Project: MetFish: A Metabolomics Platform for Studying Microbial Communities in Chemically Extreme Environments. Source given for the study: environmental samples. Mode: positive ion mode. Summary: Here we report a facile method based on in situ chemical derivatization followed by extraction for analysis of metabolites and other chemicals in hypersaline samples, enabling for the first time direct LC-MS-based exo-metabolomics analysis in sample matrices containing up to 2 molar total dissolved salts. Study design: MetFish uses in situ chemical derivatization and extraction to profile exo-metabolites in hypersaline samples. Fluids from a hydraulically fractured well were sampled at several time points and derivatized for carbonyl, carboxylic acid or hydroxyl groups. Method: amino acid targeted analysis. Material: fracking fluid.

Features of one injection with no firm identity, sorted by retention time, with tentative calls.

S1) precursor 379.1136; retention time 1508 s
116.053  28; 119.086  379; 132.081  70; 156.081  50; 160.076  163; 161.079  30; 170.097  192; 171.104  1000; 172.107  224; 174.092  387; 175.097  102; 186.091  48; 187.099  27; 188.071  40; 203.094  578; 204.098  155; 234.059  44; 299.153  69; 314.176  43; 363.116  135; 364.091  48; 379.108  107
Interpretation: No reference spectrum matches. No confident formula. Fragments with one fitting formula: 156.081 C11H10N+, 132.081 C9H10N+, 119.086 C9H11+.

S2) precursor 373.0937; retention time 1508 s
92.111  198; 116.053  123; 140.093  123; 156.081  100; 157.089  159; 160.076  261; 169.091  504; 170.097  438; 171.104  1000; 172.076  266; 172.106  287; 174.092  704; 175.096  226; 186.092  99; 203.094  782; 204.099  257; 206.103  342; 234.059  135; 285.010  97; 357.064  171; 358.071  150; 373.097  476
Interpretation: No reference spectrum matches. No confident formula.

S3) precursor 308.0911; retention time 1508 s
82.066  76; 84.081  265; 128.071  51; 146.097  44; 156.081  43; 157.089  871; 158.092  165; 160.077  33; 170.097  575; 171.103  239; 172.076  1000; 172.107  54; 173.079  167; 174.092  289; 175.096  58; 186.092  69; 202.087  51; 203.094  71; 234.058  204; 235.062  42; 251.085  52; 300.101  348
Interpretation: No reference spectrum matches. Ranked ion formulas (unconfirmed): C18H14NO4+ (64% of fragment height). Fragments with one fitting formula: 84.081 C5H10N+, 82.066 C5H8N+.

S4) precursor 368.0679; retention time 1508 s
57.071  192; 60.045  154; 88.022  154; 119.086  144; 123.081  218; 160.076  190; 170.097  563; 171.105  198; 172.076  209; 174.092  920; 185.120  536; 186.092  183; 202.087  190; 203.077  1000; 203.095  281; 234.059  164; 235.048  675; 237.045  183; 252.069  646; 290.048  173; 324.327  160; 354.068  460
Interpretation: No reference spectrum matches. Ranked ion formulas (unconfirmed): C16H15N3NaO4S+ (93% of fragment height). Fragments with one fitting formula: 123.081 C8H11O+, 119.086 C9H11+, 60.045 C2H6NO+, 57.071 C4H9+.

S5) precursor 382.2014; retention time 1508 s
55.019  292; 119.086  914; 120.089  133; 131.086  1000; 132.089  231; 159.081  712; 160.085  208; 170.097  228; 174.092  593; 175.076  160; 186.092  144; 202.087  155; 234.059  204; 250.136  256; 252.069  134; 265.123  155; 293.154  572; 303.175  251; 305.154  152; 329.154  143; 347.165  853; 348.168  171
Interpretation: Tentative composition C23H28NO4+. (p = 0.56).
Annotated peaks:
  347.165 C23H23O3+
  329.154 C23H21O2+
  303.175 C22H23O+
  293.154 C20H21O2+
  265.123 C18H17O2+
  250.136 C18H18O+•
  202.087 C12H12NO2+
  186.092 C12H12NO+
  175.076 C11H11O2+
  159.081 C11H11O+
  131.086 C10H11+
  119.086 C9H11+
  55.019 C3H3O+

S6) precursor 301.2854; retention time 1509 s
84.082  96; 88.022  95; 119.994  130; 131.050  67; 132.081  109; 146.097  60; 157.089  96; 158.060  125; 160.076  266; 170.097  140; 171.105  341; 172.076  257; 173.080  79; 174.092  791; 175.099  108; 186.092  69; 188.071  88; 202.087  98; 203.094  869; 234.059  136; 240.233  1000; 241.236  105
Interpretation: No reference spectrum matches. No confident formula. Fragments with one fitting formula: 84.082 C5H10N+.

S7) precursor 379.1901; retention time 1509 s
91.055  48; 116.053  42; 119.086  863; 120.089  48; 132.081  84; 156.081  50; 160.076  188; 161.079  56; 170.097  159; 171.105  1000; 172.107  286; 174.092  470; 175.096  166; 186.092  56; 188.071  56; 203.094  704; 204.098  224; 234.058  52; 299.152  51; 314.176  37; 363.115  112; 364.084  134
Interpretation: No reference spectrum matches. No confident formula. Fragments with one fitting formula: 156.081 C11H10N+, 132.081 C9H10N+, 119.086 C9H11+.

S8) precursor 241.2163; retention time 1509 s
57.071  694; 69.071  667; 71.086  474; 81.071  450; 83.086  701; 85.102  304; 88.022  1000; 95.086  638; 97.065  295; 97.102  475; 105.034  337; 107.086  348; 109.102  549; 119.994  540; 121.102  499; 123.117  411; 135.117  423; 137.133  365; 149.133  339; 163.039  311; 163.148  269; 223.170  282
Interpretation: The ion is C15H29O2+. (p = 1.00).
Annotated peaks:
  163.148 C12H19+
  137.133 C10H17+
  123.117 C9H15+
  121.102 C9H13+
  109.102 C8H13+
  107.086 C8H11+
  97.102 C7H13+
  97.065 C6H9O+
  95.086 C7H11+
  85.102 C6H13+
  83.086 C6H11+
  81.071 C6H9+
  71.086 C5H11+
  69.071 C5H9+
  57.071 C4H9+

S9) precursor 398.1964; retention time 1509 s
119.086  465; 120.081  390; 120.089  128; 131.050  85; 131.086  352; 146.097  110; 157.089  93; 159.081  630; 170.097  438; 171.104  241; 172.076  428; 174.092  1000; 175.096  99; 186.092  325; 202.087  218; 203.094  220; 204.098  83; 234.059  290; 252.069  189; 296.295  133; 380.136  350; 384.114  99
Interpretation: Tentative composition C23H28NO5+. (p = 0.56).
Annotated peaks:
  202.087 C12H12NO2+
  186.092 C12H12NO+
  172.076 C11H10NO+
  159.081 C11H11O+
  146.097 C10H12N+
  131.086 C10H11+
  131.050 C9H7O+
  120.081 C8H10N+
  119.086 C9H11+

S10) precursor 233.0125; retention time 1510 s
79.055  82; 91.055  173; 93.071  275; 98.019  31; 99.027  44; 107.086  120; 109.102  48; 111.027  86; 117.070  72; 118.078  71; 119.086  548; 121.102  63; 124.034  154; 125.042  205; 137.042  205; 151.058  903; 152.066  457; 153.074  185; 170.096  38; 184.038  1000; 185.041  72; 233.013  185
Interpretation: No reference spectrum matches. No confident formula. Fragments with one fitting formula: 93.071 C7H9+, 91.055 C7H7+, 79.055 C6H7+.

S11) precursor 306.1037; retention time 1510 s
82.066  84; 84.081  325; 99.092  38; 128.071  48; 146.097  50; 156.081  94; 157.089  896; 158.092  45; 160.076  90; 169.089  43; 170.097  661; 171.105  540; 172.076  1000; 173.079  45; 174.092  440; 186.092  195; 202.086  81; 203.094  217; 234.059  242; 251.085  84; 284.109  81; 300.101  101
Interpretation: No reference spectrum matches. No confident formula. Fragments with one fitting formula: 84.081 C5H10N+, 82.066 C5H8N+.

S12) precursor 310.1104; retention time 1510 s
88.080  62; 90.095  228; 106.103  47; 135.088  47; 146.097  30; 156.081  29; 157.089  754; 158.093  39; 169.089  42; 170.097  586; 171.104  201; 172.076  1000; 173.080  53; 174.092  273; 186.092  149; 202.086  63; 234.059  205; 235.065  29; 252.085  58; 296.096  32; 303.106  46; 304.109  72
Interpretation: Likely calcium adduct ion: CaC15H21NO2Na+. (p = 0.53)

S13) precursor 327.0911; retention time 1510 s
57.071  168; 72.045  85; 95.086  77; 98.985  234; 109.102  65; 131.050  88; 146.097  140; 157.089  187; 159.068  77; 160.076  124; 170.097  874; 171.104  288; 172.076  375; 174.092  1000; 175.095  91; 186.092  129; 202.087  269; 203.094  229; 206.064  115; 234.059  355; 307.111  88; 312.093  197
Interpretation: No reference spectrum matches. Ranked ion formulas (unconfirmed): C16H15N4O2S+ (84% of fragment height). If right, neutral C16H14N4O2S, [M+H]+. Under C16H15N4O2S+: fragment formulas: 234.059 C12H12NO2S+, 206.064 C11H12NOS+, 203.094 C10H11N4O+, 202.087 C12H12NO2+, 186.092 C12H12NO+, 172.076 C11H10NO+, 160.076 C10H10NO+, 159.068 C8H7N4+, 146.097 C10H12N+, 131.050 C9H7O+, 72.045 C3H6NO+, 57.071 C4H9+.

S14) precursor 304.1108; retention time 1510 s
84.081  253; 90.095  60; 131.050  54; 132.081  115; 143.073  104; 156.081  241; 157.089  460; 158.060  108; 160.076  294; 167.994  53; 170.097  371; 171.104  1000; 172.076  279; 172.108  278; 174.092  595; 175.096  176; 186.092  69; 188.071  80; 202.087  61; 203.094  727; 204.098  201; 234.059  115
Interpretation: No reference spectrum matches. Ranked ion formulas (unconfirmed): C17H19ClNO2+ (80% of fragment height). Fragments with one fitting formula: 156.081 C11H10N+, 132.081 C9H10N+, 84.081 C5H10N+.

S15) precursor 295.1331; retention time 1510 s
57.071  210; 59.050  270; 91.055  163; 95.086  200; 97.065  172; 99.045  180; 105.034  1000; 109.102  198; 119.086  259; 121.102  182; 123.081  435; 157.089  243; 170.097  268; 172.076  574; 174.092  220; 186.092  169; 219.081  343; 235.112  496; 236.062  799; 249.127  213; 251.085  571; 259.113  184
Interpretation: Likely formula C19H18O3 ([M+H]+, ion C19H19O3+). (p = 0.80).
Annotated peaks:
  259.113 C19H15O+
  235.112 C17H15O+
  219.081 C16H11O+
  123.081 C8H11O+
  121.102 C9H13+
  119.086 C9H11+
  109.102 C8H13+
  105.034 C7H5O+
  99.045 C5H7O2+
  97.065 C6H9O+
  95.086 C7H11+
  91.055 C7H7+
  59.050 C3H7O+
  57.071 C4H9+

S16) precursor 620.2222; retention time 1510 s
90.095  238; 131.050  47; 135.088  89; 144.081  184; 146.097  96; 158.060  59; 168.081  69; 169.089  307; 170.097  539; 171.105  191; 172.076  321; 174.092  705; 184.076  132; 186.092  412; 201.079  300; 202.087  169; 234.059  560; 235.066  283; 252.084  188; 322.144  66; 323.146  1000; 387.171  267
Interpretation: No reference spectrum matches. No confident formula. Fragments with one fitting formula: 146.097 C10H12N+, 144.081 C10H10N+.

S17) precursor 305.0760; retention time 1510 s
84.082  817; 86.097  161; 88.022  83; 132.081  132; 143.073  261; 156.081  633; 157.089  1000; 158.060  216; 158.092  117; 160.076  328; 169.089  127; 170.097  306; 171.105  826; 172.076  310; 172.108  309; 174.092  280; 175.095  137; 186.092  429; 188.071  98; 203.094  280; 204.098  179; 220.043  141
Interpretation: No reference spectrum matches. Ranked ion formulas (unconfirmed): C14H13N2O6+ (82% of fragment height). Fragments with one fitting formula: 132.081 C9H10N+, 86.097 C5H12N+, 84.082 C5H10N+.

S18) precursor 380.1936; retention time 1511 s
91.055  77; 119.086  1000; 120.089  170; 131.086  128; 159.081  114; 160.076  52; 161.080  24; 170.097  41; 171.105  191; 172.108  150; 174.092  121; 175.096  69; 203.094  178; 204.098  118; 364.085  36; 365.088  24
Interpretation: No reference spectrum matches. No confident formula. Fragments with one fitting formula: 131.086 C10H11+, 119.086 C9H11+, 91.055 C7H7+.

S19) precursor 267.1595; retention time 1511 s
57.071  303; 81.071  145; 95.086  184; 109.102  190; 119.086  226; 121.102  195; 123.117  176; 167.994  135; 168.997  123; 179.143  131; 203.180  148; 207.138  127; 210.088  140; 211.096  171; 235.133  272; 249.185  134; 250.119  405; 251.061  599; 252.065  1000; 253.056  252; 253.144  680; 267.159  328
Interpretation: Tentative composition C15H23O4+.

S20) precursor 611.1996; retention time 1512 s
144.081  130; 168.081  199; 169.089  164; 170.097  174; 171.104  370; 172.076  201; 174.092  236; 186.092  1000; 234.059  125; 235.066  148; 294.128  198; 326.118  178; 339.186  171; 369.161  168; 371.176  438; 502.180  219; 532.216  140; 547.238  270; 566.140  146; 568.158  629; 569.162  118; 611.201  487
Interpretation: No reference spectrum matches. No confident formula. Fragments with one fitting formula: 144.081 C10H10N+.

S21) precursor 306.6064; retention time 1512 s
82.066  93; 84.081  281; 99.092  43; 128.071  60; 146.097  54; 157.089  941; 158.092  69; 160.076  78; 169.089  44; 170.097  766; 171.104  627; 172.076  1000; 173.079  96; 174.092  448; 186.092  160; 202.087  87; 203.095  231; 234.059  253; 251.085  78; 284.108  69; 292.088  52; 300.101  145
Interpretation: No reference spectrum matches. No confident formula. Fragments with one fitting formula: 84.081 C5H10N+, 82.066 C5H8N+.

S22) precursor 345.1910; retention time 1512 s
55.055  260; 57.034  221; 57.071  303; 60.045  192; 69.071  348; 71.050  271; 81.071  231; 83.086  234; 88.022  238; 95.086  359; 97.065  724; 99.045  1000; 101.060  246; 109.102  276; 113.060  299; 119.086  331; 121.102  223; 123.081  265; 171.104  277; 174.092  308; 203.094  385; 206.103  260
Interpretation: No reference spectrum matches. No confident formula. Fragments with one fitting formula: 123.081 C8H11O+, 121.102 C9H13+, 119.086 C9H11+, 113.060 C6H9O2+, 109.102 C8H13+, 101.060 C5H9O2+, 99.045 C5H7O2+, 97.065 C6H9O+, 95.086 C7H11+, 83.086 C6H11+, 81.071 C6H9+, 71.050 C4H7O+, 69.071 C5H9+, 60.045 C2H6NO+, 57.071 C4H9+, 57.034 C3H5O+, 55.055 C4H7+.
